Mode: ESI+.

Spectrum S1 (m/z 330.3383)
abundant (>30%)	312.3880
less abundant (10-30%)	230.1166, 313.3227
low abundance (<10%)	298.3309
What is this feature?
Composition C20H44NO2+; not identified further. Much of the strong signal is not assigned to this ion. It comes off at 28.2 min.

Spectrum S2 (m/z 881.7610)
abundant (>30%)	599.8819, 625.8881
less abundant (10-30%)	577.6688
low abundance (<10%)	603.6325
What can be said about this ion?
Composition C55H102NaO6+; not identified further. This scan alone may not settle the call. Much of the strong signal is not assigned to this ion. It comes off at 28.2 min.

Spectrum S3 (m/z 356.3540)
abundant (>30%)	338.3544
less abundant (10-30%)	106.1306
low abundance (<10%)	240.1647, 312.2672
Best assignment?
Composition C22H46NO2+; not identified further. Much of the strong signal is not assigned to this ion. It comes off at 28.2 min.

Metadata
Source: Homo sapiens
Acquired on: LTQ Orbitrap Velos
Time: 48 h
Material: cells
Treatment: viral protein orf8 plasmid
Strain: HEK293T
Title: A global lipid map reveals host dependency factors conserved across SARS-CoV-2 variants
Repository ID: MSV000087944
